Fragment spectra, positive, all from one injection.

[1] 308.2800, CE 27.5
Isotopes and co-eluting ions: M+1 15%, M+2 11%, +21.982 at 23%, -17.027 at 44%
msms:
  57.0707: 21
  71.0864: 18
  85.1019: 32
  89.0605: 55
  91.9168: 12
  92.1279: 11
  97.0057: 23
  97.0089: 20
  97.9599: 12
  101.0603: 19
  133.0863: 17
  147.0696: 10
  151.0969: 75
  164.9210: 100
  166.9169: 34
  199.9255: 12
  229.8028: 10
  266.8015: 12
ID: Best ion formula, uncertain: C16H38NO4+. A better scan would help confirm this. Some main peaks are unassigned, so the spectrum may be mixed. Observed at 0.4 min.

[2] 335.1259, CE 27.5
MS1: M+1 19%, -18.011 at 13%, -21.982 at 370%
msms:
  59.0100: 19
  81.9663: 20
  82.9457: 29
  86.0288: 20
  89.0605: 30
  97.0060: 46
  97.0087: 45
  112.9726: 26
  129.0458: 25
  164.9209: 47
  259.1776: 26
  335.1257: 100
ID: Ion formula C19H20NaO4+; adduct and structure open. Another ion of the same compound would help confirm this. Some main peaks are unassigned, so the spectrum may be mixed. Observed at 0.3 min.

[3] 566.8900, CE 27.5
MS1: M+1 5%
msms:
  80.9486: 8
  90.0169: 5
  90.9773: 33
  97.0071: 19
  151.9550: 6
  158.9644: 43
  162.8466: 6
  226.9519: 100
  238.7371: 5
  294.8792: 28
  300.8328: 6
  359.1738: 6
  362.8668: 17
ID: Likely inorganic or metal-containing ion. Confidence 0.80. Observed at 0.3 min.

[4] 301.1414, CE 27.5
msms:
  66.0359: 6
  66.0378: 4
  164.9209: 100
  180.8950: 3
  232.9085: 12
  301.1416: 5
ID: Ion formula C16H22NaO4+; adduct and structure open. Another ion of the same compound would help confirm this. Some main peaks are unassigned, so the spectrum may be mixed. The spectrum may be mixed. Observed at 0.3 min.

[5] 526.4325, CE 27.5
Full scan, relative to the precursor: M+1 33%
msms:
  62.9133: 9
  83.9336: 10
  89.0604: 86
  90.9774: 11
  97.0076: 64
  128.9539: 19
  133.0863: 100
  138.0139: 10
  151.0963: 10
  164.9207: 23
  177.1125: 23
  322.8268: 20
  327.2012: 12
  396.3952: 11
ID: Ion C27H60NO8+, likely [M+NH4]+ of C27H56O8; structure open. A better scan would help confirm this. Confidence 0.78. Observed at 0.3 min.
Candidates for C27H56O8 [M+NH4]+, with the chance of each: CCCCCCCCCCCCCOCCOCCOCCOCCOCCOCCOCCO: 0.32; CC(C)CCCCCCCCCCOCCOCCOCCOCCOCCOCCOCCO: 0.04; none of these: 0.64
Peak assignments: 327.2012: C14H31O8+; 151.0963: C6H15O4+

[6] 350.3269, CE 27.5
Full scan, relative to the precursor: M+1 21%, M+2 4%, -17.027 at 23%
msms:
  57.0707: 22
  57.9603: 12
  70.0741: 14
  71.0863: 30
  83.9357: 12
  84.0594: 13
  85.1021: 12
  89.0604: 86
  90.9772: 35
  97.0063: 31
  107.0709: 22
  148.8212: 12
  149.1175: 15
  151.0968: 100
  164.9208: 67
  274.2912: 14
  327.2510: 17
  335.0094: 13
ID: [M+NH4]+ of C19H40O4; a weak lead is 2-[2-(2-tridecoxyethoxy)ethoxy]ethanol, CCCCCCCCCCCCCOCCOCCOCCO or something close to it. A better scan would help confirm this. Confidence 0.62. Observed at 0.3 min.
Candidates for C19H40O4 [M+NH4]+, with the chance of each: 2-[2-(2-tridecoxyethoxy)ethoxy]ethanol, CCCCCCCCCCCCCOCCOCCOCCO: 0.62; 2-[2-(2-tridecan-2-yloxyethoxy)ethoxy]ethanol, CCCCCCCCCCCC(C)OCCOCCOCCO: 0.04; none of these: 0.34
Peak assignments: 151.0968: C6H15O4+; 149.1175: C7H17O3+; 107.0709: C4H11O3+; 85.1021: C6H13+; 71.0863: C5H11+; 57.0707: C4H9+

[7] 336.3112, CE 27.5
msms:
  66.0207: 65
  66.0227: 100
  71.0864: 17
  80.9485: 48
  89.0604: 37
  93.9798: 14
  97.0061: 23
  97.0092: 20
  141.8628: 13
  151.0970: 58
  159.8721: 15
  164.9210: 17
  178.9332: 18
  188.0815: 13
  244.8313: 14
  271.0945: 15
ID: Ion formula C18H42NO4+; adduct and structure open. A better scan would help confirm this. Some main peaks are unassigned, so the spectrum may be mixed. The spectrum may be mixed. Observed at 0.4 min.

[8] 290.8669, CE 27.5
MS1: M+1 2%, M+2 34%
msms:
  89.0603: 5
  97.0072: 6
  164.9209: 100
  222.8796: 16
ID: Likely inorganic or metal-containing ion. Confidence 0.80. Observed at 0.3 min.

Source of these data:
Mass spectrometer: Thermo Q Exactive Orbitrap
This injection: method: ACN phase; reversed phase C18; positive mode; run type: blank
Study: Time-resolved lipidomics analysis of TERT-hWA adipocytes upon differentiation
